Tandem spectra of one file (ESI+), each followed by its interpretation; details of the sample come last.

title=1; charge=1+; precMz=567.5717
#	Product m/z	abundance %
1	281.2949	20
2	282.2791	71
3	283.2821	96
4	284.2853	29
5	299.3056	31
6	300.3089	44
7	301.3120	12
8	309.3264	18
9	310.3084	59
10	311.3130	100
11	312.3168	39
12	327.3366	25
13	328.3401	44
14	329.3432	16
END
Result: The ion is C36H73N2O2+. What was isolated is the M+2 isotope of that ion. Observed at 60.4 min.

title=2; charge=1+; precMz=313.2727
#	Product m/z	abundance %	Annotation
1	95.0851	49	C7H11+
2	97.1008	14	C7H13+
3	103.0750	10	C5H11O2+
4	109.1008	29	C8H13+
5	111.1163	3	C8H15+
6	117.0907	4	C6H13O2+
7	121.1012	2	C9H13+
8	123.1166	14	C9H15+
9	125.0960	2	C8H13O+
10	135.1174	2	C10H15+
11	137.1322	6	C10H17+
12	239.2363	5	C16H31O+ (C3H6O2 lost)
13	257.2471	23	C16H33O2+ (C3H4O lost)
14	296.2938	15
15	313.2730	100	C19H37O3+ precursor
END
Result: Likely the lipid MG 16:0 (C19H38O4, [M+H-H2O]+). Observed at 61.2 min.

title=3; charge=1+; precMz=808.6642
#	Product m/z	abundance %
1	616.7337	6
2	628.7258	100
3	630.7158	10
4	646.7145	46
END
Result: The ion is C48H90NO8+. A better scan would help confirm this. Some main peaks are unassigned, so the spectrum may be mixed. Observed at 60.5 min.

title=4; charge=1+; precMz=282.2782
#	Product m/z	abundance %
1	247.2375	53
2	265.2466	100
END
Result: The ion is C18H36NO+. A better scan would help confirm this. Some main peaks are unassigned, so the spectrum may be mixed. Observed at 61.8 min.

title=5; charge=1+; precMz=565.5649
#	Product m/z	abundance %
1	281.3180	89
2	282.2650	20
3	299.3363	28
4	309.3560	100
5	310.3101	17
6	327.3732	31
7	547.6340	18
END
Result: The ion is C36H73N2O2+. A better scan would help confirm this. Observed at 60.3 min.

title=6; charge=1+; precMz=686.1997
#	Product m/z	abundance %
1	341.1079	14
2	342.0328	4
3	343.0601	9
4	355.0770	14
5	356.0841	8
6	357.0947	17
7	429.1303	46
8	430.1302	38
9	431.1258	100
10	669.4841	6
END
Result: Likely siloxane background ion. A better scan would help confirm this. Observed at 61.3 min.

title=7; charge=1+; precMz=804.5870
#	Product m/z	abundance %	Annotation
1	385.3107	27	C26H41O2+
2	420.3526	100
3	605.5979	7
4	760.6265	7
5	786.6562	12
END
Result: The ion is C47H83NO7P+. Class: Glycerophospholipids. A better scan would help confirm this. Observed at 60.7 min.

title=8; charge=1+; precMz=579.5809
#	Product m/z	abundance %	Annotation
1	282.2792	12	C18H36NO+
2	295.3105	23	C19H39N2+
3	296.2944	100	C19H38NO+
4	309.3263	23	C20H41N2+
5	310.3101	100	C20H40NO+
6	313.3210	30	C19H41N2O+
7	324.3256	13	C21H42NO+
8	327.3366	30	C20H43N2O+
END
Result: Likely N-[2-(heptadecanoylamino)ethyl]octadecanamide, CCCCCCCCCCCCCCCCCC(=O)NCCNC(=O)CCCCCCCCCCCCCCCC or a close isomer (C37H74N2O2, [M+H]+). Class: Fatty Acyls. Observed at 61.9 min.
Possible structures for C37H74N2O2 [M+H]+ (probability): N-[2-(heptadecanoylamino)ethyl]octadecanamide, CCCCCCCCCCCCCCCCCC(=O)NCCNC(=O)CCCCCCCCCCCCCCCC, p=0.74 | not listed, p=0.26

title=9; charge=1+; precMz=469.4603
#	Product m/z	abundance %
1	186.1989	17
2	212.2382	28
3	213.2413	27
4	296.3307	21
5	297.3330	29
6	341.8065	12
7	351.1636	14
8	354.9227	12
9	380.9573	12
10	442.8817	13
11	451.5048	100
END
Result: Best ion formula, uncertain: C30H61O3+. A better scan would help confirm this. Observed at 61.4 min.

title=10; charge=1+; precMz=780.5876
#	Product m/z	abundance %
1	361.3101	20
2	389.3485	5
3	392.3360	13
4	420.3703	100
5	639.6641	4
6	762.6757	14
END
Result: Best ion formula, uncertain: C45H83NO7P+. Observed at 61.8 min.

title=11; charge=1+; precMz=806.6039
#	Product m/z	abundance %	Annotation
1	361.2913	5
2	387.3220	34
3	420.3582	100	C23H51NO3P+
4	446.3994	31	C29H52NO2+
5	665.6754	8
6	788.6938	16
END
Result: Best ion formula, uncertain: C47H85NO7P+. A better scan would help confirm this. Observed at 61.8 min.

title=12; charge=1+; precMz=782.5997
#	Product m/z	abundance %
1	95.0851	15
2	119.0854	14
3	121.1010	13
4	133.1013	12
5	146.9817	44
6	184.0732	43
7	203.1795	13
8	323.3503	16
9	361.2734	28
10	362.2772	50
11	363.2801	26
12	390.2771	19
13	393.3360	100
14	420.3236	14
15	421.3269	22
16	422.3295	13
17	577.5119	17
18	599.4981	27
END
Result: Small ions: 133.1013 C10H13+, 121.1010 C9H13+, 119.0854 C9H11+, 95.0851 C7H11+. Observed at 61.5 min.

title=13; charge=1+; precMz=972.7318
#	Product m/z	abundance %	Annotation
1	264.2352	5
2	618.6533	8	C42H84NO+
3	630.6802	100
4	632.6929	10
5	648.6759	90
6	792.6896	6	C45H94NO9+
7	810.7110	44	C53H94O5+•
END
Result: The ion is C54H102NO13+. Class: Sphingolipids. A better scan would help confirm this. Observed at 61.7 min.

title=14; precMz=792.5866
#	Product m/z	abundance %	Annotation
1	124.9997	4	C2H6O4P+
2	146.9817	5
3	184.0731	100	C5H15NO4P+
4	185.0768	22
5	186.0775	20
6	387.2895	6	C25H39O3+
END
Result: Likely formula C46H82NO7P ([M+H]+, ion C46H83NO7P+). Class: Glycerophospholipids. A better scan would help confirm this. Observed at 60.3 min.

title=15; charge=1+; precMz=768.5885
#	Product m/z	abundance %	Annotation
1	95.0851	8	C7H11+
2	109.1008	6	C8H13+
3	121.1010	5	C9H13+
4	146.9816	36
5	184.0730	78	C5H15NO4P+
6	294.3151	8	C20H40N+
7	307.2991	6	C21H39O+
8	341.3048	4	C21H41O3+
9	363.2889	20	C23H39O3+
10	377.3043	100	C24H41O3+
11	391.3201	16	C25H43O3+
12	392.2916	17	C20H43NO4P+
13	563.5395	24	C37H71O3+
14	585.5222	12	C39H69O3+
15	627.5315	9	C41H71O4+
16	709.5133	52	C41H74O7P+ (C3H9N lost)
17	768.5969	7	C44H83NO7P+ precursor
END
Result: Best ion formula, uncertain: C44H83NO7P+. A better scan would help confirm this. Observed at 61.2 min.

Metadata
Sample origin: Homo sapiens
Mass spectrometer: LTQ Orbitrap Velos
Treatment: MERS-CoV delta35 mutant infection
Method: lipidomics, positive mode
Material: Calu-3 2B4 cells
Time: 12 hours
Data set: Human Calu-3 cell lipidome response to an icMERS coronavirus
